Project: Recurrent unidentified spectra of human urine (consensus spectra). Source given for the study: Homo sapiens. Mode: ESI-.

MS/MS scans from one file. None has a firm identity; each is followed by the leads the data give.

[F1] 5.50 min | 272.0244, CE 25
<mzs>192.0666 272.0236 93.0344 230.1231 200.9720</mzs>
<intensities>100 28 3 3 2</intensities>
<ann>"C10H10NO3- (SO3 lost)" "precursor" "" "" ""</ann>
Result: Tentative composition C10H10NO6S-.

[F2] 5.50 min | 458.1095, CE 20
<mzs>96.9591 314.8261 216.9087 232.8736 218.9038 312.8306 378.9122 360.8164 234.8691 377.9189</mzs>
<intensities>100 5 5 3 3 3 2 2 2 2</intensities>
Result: Reads as copper adduct ion (CuC13H32N2O9Cl-).

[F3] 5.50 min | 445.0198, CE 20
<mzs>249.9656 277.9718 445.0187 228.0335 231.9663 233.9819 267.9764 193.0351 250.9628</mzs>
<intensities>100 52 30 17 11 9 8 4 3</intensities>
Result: Ranked ion formulas (unconfirmed): C10H15N4O12P2- (score 0.10, explains 100%).

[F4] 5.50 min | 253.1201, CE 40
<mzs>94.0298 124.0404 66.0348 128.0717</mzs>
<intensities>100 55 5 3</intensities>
<ann>"C5H4NO-" "C6H6NO2-" "C4H4N-" ""</ann>
Result: Likely formula C12H18N2O4 ([M-H]-, ion C12H17N2O4-). A better scan would help confirm this.
Chance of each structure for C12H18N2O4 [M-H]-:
pyrraline, NC(CCCCn1c(C=O)ccc1CO)C(=O)O 0.21
Pyridosine, Cc1cc(=O)c(O)cn1CCCCC(N)C(=O)O 0.05
NC(CCCC[n+]1cc([O-])cc(CO)c1)C(=O)O 0.03
CCCCC(Nn1c(C=O)ccc1CO)C(=O)O 0.03
not listed 0.68

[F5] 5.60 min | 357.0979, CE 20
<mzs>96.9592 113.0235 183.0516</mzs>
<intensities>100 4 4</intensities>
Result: Ranked ion formulas (unconfirmed): C11H21N2O9S- (score 0.14, explains 94%).

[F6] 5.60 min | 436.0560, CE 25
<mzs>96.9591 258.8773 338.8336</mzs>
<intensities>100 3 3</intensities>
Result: Reads as inorganic or metal-containing ion.

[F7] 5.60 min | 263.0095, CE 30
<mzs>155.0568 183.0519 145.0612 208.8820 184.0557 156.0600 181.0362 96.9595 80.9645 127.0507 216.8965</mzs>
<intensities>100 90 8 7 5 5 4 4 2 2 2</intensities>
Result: Ranked ion formulas (unconfirmed): C5H13O8P2- (score 0.63, explains 54%). The first would be C5H14O8P2 as [M-H]-.

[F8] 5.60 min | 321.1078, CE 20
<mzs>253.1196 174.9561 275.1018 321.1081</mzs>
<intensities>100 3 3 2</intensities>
<ann>"C12H17N2O4- (CHNaO2 lost)" "" "" "precursor"</ann>
Result: Tentative composition C13H18N2NaO6-. Another ion of the same compound would help confirm this.

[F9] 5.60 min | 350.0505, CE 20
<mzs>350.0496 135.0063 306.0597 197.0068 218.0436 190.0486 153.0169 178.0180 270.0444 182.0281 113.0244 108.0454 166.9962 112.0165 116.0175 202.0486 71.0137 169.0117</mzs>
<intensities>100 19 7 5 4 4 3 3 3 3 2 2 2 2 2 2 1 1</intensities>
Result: Mass differences fit CO2 to 306.0597. Small ions: 113.0244 C5H5O3-, 71.0137 C3H3O2-.

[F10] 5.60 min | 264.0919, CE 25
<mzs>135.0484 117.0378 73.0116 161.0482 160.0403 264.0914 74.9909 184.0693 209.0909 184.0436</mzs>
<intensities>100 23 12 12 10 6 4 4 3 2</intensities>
<ann>"C5H11O2S-" "C5H9OS-" "C3H5S-" "C9H7NO2-•" "C9H6NO2-" "precursor" "" "" "" ""</ann>
Result: Likely formula C10H19NO5S ([M-H]-, ion C10H18NO5S-). Likely class: Carboxylic acids and derivatives. A better scan would help confirm this.

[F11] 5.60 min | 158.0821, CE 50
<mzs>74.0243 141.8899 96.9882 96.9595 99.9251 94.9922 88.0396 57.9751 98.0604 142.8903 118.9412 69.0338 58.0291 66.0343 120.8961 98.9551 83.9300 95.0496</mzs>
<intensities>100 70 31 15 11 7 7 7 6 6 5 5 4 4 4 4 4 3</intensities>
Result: Likely formula C7H13NO3 ([M-H]-, ion C7H12NO3-).

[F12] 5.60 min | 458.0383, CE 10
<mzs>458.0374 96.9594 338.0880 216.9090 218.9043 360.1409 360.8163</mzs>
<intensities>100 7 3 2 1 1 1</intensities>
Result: Reads as inorganic or metal-containing ion.

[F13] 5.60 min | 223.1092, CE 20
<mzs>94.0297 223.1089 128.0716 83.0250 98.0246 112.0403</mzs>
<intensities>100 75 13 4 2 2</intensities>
<ann>"C5H4NO-" "precursor" "C6H10NO2- (C5H5NO lost)" "C3H3N2O-" "" ""</ann>
Result: Likely formula C11H16N2O3 ([M-H]-, ion C11H15N2O3-).

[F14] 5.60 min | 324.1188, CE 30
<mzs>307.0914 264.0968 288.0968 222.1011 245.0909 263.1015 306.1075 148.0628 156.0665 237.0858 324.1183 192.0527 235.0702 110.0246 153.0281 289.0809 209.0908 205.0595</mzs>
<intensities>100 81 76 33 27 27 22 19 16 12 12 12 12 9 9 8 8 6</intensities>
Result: Mass differences fit NH3 to 307.0914, H2O to 306.1075, 2 H2O to 288.0968, C2H4O2 to 264.0968. Small ions: 110.0246 C5H4NO2-.

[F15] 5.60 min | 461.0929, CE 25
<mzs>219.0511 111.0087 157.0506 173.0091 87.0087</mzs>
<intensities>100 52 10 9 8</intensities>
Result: Ranked ion formulas (unconfirmed): C18H21O14- (score 0.57, explains 96%); C22H21O9S- (score 0.14, explains 96%). The first would be C18H22O14 as [M-H]-. If C18H21O14-: main product ions: 219.0511 C8H11O7-, 173.0091 C6H5O6-, 157.0506 C7H9O4-, 111.0087 C5H3O3-, 87.0087 C3H3O3-.

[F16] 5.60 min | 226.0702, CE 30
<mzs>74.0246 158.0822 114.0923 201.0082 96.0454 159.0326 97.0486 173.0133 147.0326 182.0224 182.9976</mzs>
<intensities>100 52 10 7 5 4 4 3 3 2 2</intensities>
<ann>"C2H4NO2-" "C7H12NO3- (CHNaO2 lost)" "C6H12NO-" "" "C5H6NO-" "" "" "" "" "" ""</ann>
Result: Likely formula C7H13NO3 ([M-H+HCOONa]-, ion C8H13NNaO5-). Another ion of the same compound would help confirm this.

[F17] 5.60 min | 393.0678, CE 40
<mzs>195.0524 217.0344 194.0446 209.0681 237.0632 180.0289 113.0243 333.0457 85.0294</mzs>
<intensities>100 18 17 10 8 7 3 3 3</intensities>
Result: Mass differences fit C6H8O6 to 217.0344. Ranked ion formulas (unconfirmed): C18H17O8S- (score 0.24, explains 97%).

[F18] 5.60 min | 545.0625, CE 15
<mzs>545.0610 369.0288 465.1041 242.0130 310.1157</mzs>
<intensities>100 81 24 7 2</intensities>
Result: Mass differences fit SO3 to 465.1041, C6H8O6 to 369.0288.

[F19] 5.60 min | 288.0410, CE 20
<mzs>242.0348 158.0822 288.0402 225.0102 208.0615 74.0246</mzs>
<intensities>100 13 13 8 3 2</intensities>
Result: Mass differences fit CH2O2 to 242.0348. Ranked ion formulas (unconfirmed): C7H16NO7P2- (score 0.13, explains 84%).

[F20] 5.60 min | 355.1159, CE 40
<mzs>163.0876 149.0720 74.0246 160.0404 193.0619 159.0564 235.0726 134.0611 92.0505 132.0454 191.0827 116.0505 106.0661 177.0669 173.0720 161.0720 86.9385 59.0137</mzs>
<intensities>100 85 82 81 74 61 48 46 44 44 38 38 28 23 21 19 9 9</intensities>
<ann>"C9H11N2O-" "C8H9N2O-" "C2H4NO2-" "C9H6NO2-" "C9H9N2O3-" "C9H7N2O-" "C11H11N2O4-" "C8H8NO-" "C6H6N-" "C8H6NO-" "C10H11N2O2-" "C8H6N-" "C7H8N-" "C9H9N2O2-" "C10H9N2O-" "C9H9N2O-" "" "C2H3O2-"</ann>
Result: Tentative composition C15H19N2O8-.

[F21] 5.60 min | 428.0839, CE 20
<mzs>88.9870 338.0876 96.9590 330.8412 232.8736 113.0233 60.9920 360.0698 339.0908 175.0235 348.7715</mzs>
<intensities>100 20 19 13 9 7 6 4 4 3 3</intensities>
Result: Ranked ion formulas (unconfirmed): C18H22NO7S2- (score 0.26, explains 71%); C21H18NO7S- (score 0.14, explains 71%).

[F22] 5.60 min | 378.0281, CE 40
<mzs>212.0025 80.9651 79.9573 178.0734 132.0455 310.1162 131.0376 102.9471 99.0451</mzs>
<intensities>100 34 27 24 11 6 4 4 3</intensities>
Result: Ranked ion formulas (unconfirmed): C16H12NO8S- (score 0.16, explains 86%).

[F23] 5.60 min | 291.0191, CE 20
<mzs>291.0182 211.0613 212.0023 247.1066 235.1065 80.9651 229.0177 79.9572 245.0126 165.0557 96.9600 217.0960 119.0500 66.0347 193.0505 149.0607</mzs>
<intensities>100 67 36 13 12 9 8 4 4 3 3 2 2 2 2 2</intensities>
<ann>"precursor" "C10H11O5- (SO3 lost)" "" "" "" "HO3S-" "C9H9O5S- (CH2O3 lost)" "" "C9H9O6S- (CH2O2 lost)" "C9H9O3-" "HO4S-" "" "" "" "" ""</ann>
Result: Tentative composition C10H11O8S-.

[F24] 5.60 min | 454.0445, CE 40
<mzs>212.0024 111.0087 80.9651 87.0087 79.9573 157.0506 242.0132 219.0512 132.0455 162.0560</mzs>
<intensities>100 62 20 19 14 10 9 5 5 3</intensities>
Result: Ranked ion formulas (unconfirmed): C18H16NO11S- (score 0.56, explains 100%). The first would be C18H17NO11S as [M-H]-. If C18H16NO11S-: main product ions: 242.0132 C9H8NO5S-, 219.0512 C8H11O7-, 212.0024 C8H6NO4S-, 157.0506 C7H9O4-, 132.0455 C8H6NO-, 111.0087 C5H3O3-, 87.0087 C3H3O3-, 80.9651 HO3S-.

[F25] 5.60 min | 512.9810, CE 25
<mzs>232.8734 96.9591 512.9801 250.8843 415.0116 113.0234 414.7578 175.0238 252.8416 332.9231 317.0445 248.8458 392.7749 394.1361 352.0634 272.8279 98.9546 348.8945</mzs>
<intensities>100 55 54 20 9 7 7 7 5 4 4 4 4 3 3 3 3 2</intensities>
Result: Reads as inorganic or metal-containing ion.
